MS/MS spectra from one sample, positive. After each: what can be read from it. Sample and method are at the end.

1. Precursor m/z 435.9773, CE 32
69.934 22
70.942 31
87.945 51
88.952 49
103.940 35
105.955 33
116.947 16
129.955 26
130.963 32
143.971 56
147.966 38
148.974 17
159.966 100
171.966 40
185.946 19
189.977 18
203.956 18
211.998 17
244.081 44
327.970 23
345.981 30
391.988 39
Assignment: Reads as inorganic or metal-containing ion. Confidence 0.80. Retention time: 74 s.

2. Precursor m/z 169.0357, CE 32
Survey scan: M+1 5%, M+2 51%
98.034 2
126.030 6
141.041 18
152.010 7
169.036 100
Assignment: [M+H]+ of C5H4N4O3, probably Uric acid, O=c1[nH]c(=O)c2[nH]c(O)nc2[nH]1. Likely class: Imidazopyrimidines. Confidence 0.89. Retention time: 75 s.
Structure candidates for C5H4N4O3 [M+H]+, most likely first: Uric acid, O=c1[nH]c(=O)c2[nH]c(O)nc2[nH]1: 0.89 | 2,4-dihydro-1H-pyrazolo[4,3-d]pyrimidine-3,5,7-trione, O=c1[nH]c(=O)c2[nH][nH]c(=O)c2[nH]1: 0.04 | none of these: 0.07
Assigned peaks: 169.036 C5H5N4O3+ precursor | 141.041 C4H5N4O2+ (CO lost) | 126.030 C4H4N3O2+ (HNCO lost)

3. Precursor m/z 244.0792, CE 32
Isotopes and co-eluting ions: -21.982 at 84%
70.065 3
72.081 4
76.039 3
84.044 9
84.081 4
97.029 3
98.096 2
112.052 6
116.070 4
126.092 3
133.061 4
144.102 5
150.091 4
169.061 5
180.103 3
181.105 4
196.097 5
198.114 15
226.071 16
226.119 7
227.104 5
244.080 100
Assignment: Ion C8H15NNaO6+, likely [M+Na]+ of C8H15NO6; structure open. Retention time: 75 s.

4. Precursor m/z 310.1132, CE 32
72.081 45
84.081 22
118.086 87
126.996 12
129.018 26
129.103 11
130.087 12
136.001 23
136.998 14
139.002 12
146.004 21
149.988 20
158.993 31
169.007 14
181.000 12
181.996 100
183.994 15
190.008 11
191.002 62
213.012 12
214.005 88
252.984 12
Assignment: Ion C11H20NO9+, likely [M+H]+ of C11H19NO9; structure open. Much of the strong signal is not assigned to this ion. The spectrum may be mixed. Retention time: 75 s.

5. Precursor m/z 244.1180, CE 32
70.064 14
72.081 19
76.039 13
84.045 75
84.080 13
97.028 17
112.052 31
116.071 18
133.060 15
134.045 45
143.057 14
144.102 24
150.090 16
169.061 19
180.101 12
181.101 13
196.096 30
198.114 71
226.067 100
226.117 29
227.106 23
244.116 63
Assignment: Ion formula probably C11H18NO5+. Confidence 0.63. The spectrum may be mixed. Retention time: 75 s.
Assigned peaks: 244.116 C11H18NO5+ precursor | 198.114 C10H16NO3+ (CH2O2 lost) | 196.096 C10H14NO3+ (CH4O2 lost) | 144.102 C7H14NO2+ (C4H4O3 lost) | 134.045 C4H8NO4+ (C7H10O lost) | 116.071 C5H10NO2+ (C6H8O3 lost) | 97.028 C5H5O2+ (C6H13NO3 lost) | 84.045 C4H6NO+ (C7H12O4 lost) | 76.039 C2H6NO2+ (C9H12O3 lost) | 72.081 C4H10N+ (C7H8O5 lost) | 70.064 C4H8N+ (C7H10O5 lost)

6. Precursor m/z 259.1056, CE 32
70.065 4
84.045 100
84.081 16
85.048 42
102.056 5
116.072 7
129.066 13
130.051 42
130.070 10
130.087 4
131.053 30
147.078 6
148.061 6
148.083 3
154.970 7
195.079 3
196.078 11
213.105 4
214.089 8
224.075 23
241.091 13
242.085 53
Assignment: Fragments with one fitting formula: 129.066 C5H9N2O2+, 84.081 C5H10N+, 84.045 C4H6NO+. The spectrum may be mixed. Retention time: 76 s.

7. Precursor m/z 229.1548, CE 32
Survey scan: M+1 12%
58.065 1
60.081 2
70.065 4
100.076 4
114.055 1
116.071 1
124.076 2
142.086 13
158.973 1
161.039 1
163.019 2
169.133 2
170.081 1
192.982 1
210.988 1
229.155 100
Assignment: Tentatively Tmap, CC(C(=O)N1CCCC1C(=O)[O-])[N+](C)(C)C (C11H21N2O3, [M]+). Likely class: Carboxylic acids and derivatives. Confidence 0.68. Retention time: 76 s.
Structure candidates for C11H20N2O3 [M]+, most likely first: Tmap, CC(C(=O)N1CCCC1C(=O)[O-])[N+](C)(C)C: 0.68 | none of these: 0.32
Assigned peaks: 229.155 C11H21N2O3+ precursor | 170.081 C8H12NO3+ (C3H9N lost) | 169.133 C9H17N2O+ (C2H4O2 lost) | 142.086 C7H12NO2+ (C4H9NO lost) | 124.076 C7H10NO+ (C4H11NO2 lost) | 116.071 C5H10NO2+ (C6H11NO lost) | 114.055 C5H8NO2+ (C6H13NO lost) | 100.076 C5H10NO+ (C6H11NO2 lost) | 70.065 C4H8N+ (C7H13NO3 lost) | 60.081 C3H10N+ (C8H11NO3 lost) | 58.065 C3H8N+ (C8H13NO3 lost)

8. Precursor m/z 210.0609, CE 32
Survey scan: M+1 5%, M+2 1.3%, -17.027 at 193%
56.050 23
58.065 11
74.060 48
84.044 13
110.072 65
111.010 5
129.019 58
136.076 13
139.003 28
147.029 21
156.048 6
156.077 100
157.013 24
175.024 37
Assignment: The ion is C6H12NO7+. Confidence 0.96. Retention time: 77 s.
Assigned peaks: 175.024 C6H7O6+ (H2O + NH3 lost) | 157.013 C6H5O5+ (2 H2O + NH3 lost) | 147.029 C5H7O5+ (CH5NO2 lost) | 129.019 C5H5O4+ (CH7NO3 lost)

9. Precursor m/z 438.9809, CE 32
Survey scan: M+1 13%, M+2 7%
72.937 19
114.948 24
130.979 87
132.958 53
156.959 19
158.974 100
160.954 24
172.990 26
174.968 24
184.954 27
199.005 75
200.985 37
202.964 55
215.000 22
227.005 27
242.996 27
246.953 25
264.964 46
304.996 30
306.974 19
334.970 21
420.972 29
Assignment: Reads as inorganic or metal-containing ion. Confidence 0.80. Retention time: 77 s.

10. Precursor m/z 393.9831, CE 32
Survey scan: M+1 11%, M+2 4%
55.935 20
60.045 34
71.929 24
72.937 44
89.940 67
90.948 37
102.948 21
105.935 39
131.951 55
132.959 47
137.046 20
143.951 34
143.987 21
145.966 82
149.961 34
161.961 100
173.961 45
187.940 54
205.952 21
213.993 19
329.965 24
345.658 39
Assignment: Reads as inorganic or metal-containing ion. Confidence 0.80. Retention time: 77 s.

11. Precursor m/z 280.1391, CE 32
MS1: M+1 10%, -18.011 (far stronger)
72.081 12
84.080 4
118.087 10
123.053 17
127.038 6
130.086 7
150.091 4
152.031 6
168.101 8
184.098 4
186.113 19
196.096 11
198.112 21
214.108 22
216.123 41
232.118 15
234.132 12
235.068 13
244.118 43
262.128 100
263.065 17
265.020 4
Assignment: Tentatively CC(C)C(NC(C=O)C(O)C(O)C(O)CO)C(=O)O or a related isomer (C11H21NO7, [M+H]+). Confidence 0.66. Retention time: 77 s.
Structure candidates for C11H21NO7 [M+H]+, most likely first: CC(C)C(NC(C=O)C(O)C(O)C(O)CO)C(=O)O: 0.20 | CC(C)C(NCC(=O)C(O)C(O)C(O)CO)C(=O)O: 0.05 | N-(1-Deoxy-1-fructosyl)valine, CC(C)C(NCC1(O)OC(CO)C(O)C1O)C(=O)O: 0.03 | none of these: 0.72
Assigned peaks: 262.128 C11H20NO6+ (H2O lost) | 244.118 C11H18NO5+ (2 H2O lost) | 232.118 C10H18NO5+ (CH4O2 lost) | 216.123 C10H18NO4+ (CH2O2 + H2O lost) | 214.108 C10H16NO4+ (CH6O3 lost) | 198.112 C10H16NO3+ (CH6O4 lost) | 196.096 C10H14NO3+ (CH8O4 lost) | 186.113 C9H16NO3+ (C2H6O4 lost) | 184.098 C9H14NO3+ (C2H8O4 lost) | 168.101 C9H14NO2+ (C2H8O5 lost) | 130.086 C6H12NO2+ (C5H10O5 lost) | 127.038 C6H7O3+ (C5H15NO4 lost) | 118.087 C5H12NO2+ (C6H10O5 lost) | 72.081 C4H10N+

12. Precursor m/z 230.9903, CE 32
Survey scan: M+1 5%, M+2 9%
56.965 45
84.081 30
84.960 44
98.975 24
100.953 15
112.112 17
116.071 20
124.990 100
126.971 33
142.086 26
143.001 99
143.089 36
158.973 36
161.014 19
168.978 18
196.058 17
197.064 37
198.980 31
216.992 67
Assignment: Unknown. Retention time: 77 s.

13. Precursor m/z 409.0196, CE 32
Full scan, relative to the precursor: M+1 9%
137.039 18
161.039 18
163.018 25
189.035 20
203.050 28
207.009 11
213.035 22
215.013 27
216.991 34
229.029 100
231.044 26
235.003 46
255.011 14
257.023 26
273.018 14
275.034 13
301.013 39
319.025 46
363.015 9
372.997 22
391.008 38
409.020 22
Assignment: Reads as metal adduct ion. Confidence 0.76. Retention time: 77 s.

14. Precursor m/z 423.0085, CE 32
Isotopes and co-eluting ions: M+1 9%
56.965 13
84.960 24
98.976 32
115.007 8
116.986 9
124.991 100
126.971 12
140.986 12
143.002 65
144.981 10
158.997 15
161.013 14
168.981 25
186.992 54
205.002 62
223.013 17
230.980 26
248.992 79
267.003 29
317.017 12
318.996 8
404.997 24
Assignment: Probably not a sample metabolite as such: calcium adduct ion, CaC13H14NO11Na+. Confidence 0.69. Retention time: 77 s.

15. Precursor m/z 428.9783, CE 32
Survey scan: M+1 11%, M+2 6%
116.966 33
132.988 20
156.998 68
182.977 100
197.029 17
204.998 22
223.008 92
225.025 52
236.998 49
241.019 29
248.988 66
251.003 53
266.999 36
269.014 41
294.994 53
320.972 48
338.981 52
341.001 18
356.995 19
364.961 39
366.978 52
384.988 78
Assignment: Precursor loses CO2 to 384.988. Retention time: 77 s.

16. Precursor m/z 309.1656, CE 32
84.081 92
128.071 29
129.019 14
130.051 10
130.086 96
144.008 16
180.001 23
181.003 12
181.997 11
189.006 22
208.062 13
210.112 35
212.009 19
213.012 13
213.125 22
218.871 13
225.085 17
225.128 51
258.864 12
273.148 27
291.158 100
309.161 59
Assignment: Fragments with one fitting formula: 130.086 C6H12NO2+, 128.071 C6H10NO2+, 84.081 C5H10N+. The spectrum may be mixed. Retention time: 79 s.

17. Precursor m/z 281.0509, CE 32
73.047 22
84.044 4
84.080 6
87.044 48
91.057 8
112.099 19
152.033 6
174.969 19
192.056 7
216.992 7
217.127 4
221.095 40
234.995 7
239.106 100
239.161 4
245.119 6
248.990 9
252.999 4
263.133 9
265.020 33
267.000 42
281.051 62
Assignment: Reads as siloxane background ion. A better scan would help confirm this. Confidence 0.93. The spectrum may be mixed. Retention time: 79 s.

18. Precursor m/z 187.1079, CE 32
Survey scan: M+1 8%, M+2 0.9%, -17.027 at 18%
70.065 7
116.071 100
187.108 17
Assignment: [M+H]+ of C8H14N2O3; probably Alanyl-proline, CC(N)C(=O)N1CCCC1C(=O)O or a near isomer. Confidence 0.74. Retention time: 80 s.
Structure candidates for C8H14N2O3 [M+H]+, most likely first: Alanyl-proline, CC(N)C(=O)N1CCCC1C(=O)O: 0.74 | none of these: 0.26
Assigned peaks: 187.108 C8H15N2O3+ precursor | 116.071 C5H10NO2+ (C3H5NO lost) | 70.065 C4H8N+ (C4H7NO3 lost)

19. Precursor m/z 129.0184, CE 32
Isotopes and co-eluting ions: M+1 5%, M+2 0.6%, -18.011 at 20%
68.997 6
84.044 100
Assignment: The ion is C5H5O4+. Another ion of the same compound would help confirm this. Much of the strong signal is not assigned to this ion. Retention time: 80 s.

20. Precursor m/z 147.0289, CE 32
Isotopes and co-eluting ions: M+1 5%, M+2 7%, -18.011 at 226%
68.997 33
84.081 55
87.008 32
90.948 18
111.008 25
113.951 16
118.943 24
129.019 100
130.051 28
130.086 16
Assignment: Precursor loses H2O to 129.019, 2 H2O to 111.008, C2H4O2 to 87.008. Retention time: 80 s.

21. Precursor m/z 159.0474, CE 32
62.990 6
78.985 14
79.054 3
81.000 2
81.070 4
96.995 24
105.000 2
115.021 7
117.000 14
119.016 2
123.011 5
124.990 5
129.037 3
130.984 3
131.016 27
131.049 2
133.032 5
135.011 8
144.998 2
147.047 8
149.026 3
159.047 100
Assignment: Ion formula probably C7H11O2S+. Another ion of the same compound would help confirm this. Confidence 0.82. The spectrum may be mixed. Retention time: 80 s.
Assigned peaks: 159.047 C7H11O2S+ precursor | 133.032 C5H9O2S+ (C2H2 lost) | 131.016 C5H7O2S+ (C2H4 lost) | 129.037 C6H9OS+ (CH2O lost) | 119.016 C4H7O2S+ (C3H4 lost) | 117.000 C4H5O2S+ (C3H6 lost) | 115.021 C5H7OS+ (C2H4O lost) | 105.000 C3H5O2S+ (C4H6 lost) | 81.070 C6H9+ (CH2O2S lost) | 81.000 CH5O2S+ (C6H6 lost) | 79.054 C6H7+ (CH4O2S lost) | 78.985 CH3O2S+ (C6H8 lost) | 62.990 CH3OS+ (C6H8O lost)

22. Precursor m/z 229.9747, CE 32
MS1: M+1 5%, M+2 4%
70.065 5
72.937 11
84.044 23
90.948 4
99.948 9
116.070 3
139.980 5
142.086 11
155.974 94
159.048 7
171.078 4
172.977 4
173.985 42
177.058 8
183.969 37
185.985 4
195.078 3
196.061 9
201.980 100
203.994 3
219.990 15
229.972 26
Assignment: Reads as inorganic or metal-containing ion. Confidence 0.80. Retention time: 80 s.

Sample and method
Organism or sample type: Homo sapiens
MS platform: Thermo Q Exactive HF-X Orbitrap
Study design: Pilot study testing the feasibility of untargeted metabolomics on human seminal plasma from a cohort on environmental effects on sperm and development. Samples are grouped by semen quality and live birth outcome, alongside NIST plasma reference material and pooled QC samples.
Birth outcome: Not-live birth
Material: seminal plasma
Clinical group: low semen quality
Sample: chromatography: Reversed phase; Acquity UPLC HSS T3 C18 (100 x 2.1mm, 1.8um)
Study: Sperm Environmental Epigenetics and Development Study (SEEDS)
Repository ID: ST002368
